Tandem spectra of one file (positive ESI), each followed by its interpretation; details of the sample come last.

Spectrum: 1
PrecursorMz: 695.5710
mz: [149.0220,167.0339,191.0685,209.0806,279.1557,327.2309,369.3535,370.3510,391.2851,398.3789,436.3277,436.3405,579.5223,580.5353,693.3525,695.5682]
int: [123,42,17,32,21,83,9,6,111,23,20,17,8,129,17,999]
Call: Ion formula probably C47H76NaO2+. A better scan would help confirm this. RT = 11.2 min

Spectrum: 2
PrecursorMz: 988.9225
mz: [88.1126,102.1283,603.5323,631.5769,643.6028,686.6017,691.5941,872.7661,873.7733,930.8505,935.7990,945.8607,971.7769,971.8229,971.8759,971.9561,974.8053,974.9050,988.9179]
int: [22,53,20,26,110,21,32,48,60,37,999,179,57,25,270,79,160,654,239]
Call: Ion formula probably C63H122NO6+. RT = 10.9 min

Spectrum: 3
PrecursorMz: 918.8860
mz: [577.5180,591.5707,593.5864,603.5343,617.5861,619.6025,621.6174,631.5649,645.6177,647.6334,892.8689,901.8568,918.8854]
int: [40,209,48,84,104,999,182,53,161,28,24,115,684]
label: ["C37H69O4+","C39H75O3+","C39H77O3+",null,"C41H77O3+","C41H79O3+","C41H81O3+",null,"C43H81O3+",null,null,"C59H113O5+","C59H116NO5+ (precursor)"]
Call: Ion formula probably C59H116NO5+. RT = 11.5 min

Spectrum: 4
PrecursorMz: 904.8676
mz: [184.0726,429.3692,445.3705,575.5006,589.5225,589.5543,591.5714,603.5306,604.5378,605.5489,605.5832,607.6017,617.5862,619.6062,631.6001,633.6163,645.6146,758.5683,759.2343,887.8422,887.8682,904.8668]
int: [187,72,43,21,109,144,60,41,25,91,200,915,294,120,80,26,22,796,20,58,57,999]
label: ["C9H12O4+•","C29H49O2+",null,null,null,"C39H73O3+","C39H75O3+",null,null,"C39H73O4+","C40H77O3+","C40H79O3+","C41H77O3+",null,"C42H79O3+",null,null,null,null,"C58H111O5+",null,"C58H114NO5+ (precursor)"]
Call: Ion formula probably C58H114NO5+. A better scan would help confirm this. RT = 11.4 min

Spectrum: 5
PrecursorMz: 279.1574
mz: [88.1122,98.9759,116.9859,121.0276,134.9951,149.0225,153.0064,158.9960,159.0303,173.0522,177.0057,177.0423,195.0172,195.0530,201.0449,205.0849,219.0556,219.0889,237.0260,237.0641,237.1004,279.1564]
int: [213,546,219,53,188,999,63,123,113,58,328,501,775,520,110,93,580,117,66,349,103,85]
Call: Ion C16H23O4+, likely [M+H]+ of C16H22O4; structure open. Much of the strong signal is not assigned to this ion. RT = 11.8 min

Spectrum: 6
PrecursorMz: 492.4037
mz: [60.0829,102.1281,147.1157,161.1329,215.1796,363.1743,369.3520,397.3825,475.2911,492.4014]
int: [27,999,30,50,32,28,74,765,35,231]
label: [null,"C6H16N+",null,"C12H17+",null,null,"C27H45+","C29H49+",null,"C30H54NO4+ (precursor)"]
Call: Ion formula probably C30H54NO4+. A better scan would help confirm this. RT = 11.0 min

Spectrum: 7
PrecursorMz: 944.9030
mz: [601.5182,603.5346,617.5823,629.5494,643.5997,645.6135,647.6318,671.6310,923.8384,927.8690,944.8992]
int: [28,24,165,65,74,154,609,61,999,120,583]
label: [null,null,"C41H77O3+",null,"C43H79O3+","C43H81O3+","C43H83O3+","C45H83O3+",null,"C61H115O5+","C61H118NO5+ (precursor)"]
Call: Composition C61H118NO5+; not identified further. Class: Glycerolipids. RT = 11.6 min

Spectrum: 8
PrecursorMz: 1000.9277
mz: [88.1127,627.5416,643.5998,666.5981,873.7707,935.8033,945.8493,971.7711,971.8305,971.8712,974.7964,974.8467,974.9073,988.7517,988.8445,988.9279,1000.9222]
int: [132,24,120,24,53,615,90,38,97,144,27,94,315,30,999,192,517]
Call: Composition C64H122NO6+; not identified further. A better scan would help confirm this. Much of the strong signal is not assigned to this ion. RT = 10.9 min

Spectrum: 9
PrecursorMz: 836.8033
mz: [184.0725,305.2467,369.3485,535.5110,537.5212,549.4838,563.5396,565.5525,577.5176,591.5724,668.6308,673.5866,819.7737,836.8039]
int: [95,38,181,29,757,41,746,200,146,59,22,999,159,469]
label: [null,null,"C27H45+",null,"C35H69O3+",null,"C37H71O3+","C37H73O3+",null,"C39H75O3+",null,null,"C53H103O5+","C53H106NO5+ (precursor)"]
Call: Composition C53H106NO5+; not identified further. RT = 11.0 min

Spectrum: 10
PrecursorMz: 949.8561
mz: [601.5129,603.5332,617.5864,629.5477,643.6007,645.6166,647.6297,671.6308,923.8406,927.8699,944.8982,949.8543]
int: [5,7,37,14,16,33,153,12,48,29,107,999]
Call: Ion formula probably C61H114NaO5+. RT = 11.6 min

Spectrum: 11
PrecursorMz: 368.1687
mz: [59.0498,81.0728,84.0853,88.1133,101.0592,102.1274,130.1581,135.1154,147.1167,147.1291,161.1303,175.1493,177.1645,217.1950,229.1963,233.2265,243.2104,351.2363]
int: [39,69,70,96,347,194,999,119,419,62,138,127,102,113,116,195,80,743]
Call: Low-mass fragments fit 147.1167 C11H15+, 130.1581 C8H20N+, 102.1274 C6H16N+. Formula: undetermined. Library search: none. RT = 11.1 min

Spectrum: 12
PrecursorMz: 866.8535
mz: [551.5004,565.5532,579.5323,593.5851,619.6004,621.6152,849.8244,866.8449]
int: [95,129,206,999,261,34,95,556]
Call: Formula: undetermined. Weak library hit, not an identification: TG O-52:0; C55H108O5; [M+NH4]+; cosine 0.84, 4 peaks. RT = 11.6 min

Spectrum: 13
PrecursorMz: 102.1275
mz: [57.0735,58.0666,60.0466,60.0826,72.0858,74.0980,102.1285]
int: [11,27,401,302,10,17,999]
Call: Ion formula probably C6H16N+. RT = 11.3 min

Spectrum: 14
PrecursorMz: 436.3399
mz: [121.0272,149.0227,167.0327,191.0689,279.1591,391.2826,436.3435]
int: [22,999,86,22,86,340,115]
label: [null,"C8H5O3+","C8H7O4+",null,"C16H23O4+","C24H39O4+","C26H46NO4+ (precursor)"]
Call: Ion C26H46NO4+, likely [M+NH4]+ of C26H42O4; structure open. A better scan would help confirm this. RT = 11.8 min

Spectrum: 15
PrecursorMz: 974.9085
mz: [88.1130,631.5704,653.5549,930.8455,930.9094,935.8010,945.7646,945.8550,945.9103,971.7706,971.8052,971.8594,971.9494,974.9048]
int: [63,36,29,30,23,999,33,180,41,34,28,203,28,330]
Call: Ion formula probably C62H120NO6+. A better scan would help confirm this. Much of the strong signal is not assigned to this ion. RT = 10.9 min

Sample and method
Species: Mus musculus
Time: 10 months
Material: plasma
Treatment: maternal control diet plus BPA
Study: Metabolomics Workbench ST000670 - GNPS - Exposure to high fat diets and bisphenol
